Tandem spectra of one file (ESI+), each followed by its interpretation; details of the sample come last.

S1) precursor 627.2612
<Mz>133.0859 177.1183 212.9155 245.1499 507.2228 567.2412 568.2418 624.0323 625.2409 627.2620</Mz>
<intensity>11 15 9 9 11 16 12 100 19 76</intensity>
Neutral losses: C2H4O2 to 567.2412. It comes off at 4.8 min.

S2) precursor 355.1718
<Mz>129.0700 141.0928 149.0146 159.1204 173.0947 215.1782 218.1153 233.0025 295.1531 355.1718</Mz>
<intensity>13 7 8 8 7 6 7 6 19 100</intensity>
Small ions: 129.0700 C10H9+. It comes off at 4.8 min.

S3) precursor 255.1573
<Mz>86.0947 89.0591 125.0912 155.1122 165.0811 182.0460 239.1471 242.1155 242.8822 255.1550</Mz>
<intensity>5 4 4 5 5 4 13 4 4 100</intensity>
Small ions: 89.0591 C4H9O2+. Often a marker: 89.0591 (polyethylene glycol unit); isomers are possible. It comes off at 4.8 min.

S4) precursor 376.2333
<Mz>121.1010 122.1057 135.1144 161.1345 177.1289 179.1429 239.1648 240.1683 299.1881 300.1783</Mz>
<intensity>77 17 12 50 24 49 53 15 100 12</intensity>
Composition C18H34NO7+; not identified further. A better scan would help confirm this. It comes off at 4.7 min.

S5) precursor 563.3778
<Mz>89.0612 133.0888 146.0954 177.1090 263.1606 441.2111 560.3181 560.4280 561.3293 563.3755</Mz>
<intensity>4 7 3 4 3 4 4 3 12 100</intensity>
Composition C27H56NaO10+; not identified further. This ion alone may not settle the call. It comes off at 4.7 min.

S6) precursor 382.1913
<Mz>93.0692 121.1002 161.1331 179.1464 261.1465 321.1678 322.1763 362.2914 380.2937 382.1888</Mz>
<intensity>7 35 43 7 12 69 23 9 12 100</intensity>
Best ion formula, uncertain: C18H30NaO7+. The selected precursor is its M+1 isotope peak. It comes off at 4.7 min.

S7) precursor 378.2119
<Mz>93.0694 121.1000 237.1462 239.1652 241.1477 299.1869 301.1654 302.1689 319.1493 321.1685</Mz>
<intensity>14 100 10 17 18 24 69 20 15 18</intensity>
Best ion formula, uncertain: C17H32NO8+. A better scan would help confirm this. It comes off at 4.7 min.
Assigned peaks: m/z 93.0694 C7H9+; m/z 121.1000 C9H13+; m/z 239.1652 C14H23O3+; m/z 301.1654 C15H25O6+

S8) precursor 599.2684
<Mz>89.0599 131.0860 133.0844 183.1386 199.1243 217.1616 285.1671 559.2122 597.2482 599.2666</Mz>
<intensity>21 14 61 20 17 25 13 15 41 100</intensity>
Small ions: 131.0860 C10H11+, 89.0599 C4H9O2+. Often a marker: 89.0599 (polyethylene glycol unit); isomers are possible. It comes off at 4.7 min.

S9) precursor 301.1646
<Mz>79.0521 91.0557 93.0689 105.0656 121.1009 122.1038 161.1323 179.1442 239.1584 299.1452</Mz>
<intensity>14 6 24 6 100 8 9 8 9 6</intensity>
Composition C15H25O6+; not identified further. A better scan would help confirm this. It comes off at 4.7 min.
Assigned peaks: m/z 93.0689 C7H9+; m/z 121.1009 C9H13+; m/z 161.1323 C12H17+

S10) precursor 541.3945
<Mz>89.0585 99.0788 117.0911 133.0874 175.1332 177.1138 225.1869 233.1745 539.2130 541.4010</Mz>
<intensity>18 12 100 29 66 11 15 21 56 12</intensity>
Likely PPG (9), CC(O)COC(C)COC(C)COC(C)COC(C)COC(C)COC(C)COC(C)COC(C)CO (C27H56O10, [M+H]+). It comes off at 4.7 min.
Assigned peaks: m/z 89.0585 C4H9O2+ (*COC(C)CO); m/z 117.0911 C6H13O2+; m/z 175.1332 C9H19O3+; m/z 233.1745 C12H25O4+
Ranked candidates for C27H56O10 [M+H]+: PPG (9), CC(O)COC(C)COC(C)COC(C)COC(C)COC(C)COC(C)COC(C)COC(C)CO: 83%; not listed: 17%

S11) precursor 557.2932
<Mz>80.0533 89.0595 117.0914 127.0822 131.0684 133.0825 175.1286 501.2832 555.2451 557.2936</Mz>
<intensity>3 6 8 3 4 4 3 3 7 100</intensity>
Small ions: 117.0914 C6H13O2+, 89.0595 C4H9O2+. Often a marker: 89.0595 (polyethylene glycol unit); isomers are possible. It comes off at 4.8 min.

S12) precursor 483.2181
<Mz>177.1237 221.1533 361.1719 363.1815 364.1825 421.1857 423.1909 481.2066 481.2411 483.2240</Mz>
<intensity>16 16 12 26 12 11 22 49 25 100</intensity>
Not annotated. It comes off at 4.7 min.

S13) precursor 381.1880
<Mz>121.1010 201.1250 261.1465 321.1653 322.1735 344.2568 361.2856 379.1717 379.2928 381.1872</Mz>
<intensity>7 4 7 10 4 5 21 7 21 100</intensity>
Best ion formula, uncertain: C18H30NaO7+. It comes off at 4.7 min.

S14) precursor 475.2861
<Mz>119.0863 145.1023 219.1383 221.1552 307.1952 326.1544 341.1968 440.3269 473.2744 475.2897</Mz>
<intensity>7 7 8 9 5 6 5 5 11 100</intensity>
Best ion formula, uncertain: C28H43O4S+. A better scan would help confirm this. It comes off at 4.7 min.

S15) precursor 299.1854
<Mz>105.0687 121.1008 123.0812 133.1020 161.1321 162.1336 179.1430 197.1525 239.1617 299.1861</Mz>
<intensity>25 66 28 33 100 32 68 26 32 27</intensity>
Ion C16H27O5+, likely [M+H]+ of C16H26O5; structure open. It comes off at 4.7 min.
Assigned peaks: m/z 105.0687 C8H9+; m/z 121.1008 C9H13+; m/z 123.0812 C8H11O+; m/z 161.1321 C12H17+; m/z 179.1430 C12H19O+; m/z 197.1525 C12H21O2+; m/z 299.1861 C16H27O5+ precursor
Ranked candidates for C16H26O5 [M+H]+: CC(=O)OCCCC12OC1(C)CC(OC(C)=O)CC2(C)C: 7%; CC(=O)OCCCC(=O)C1(C)CC(OC(C)=O)CC1(C)C: 5%; not listed: 88%

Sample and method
Organism or sample type: Homo sapiens
Instrument: maXis
Preparation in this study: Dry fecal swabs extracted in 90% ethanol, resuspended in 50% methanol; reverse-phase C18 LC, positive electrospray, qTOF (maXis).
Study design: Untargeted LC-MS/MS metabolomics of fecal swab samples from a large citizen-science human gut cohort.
Material: feces
Clinical group: healthy
Extract: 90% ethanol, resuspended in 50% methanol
Title: AmericanGut3K dataset
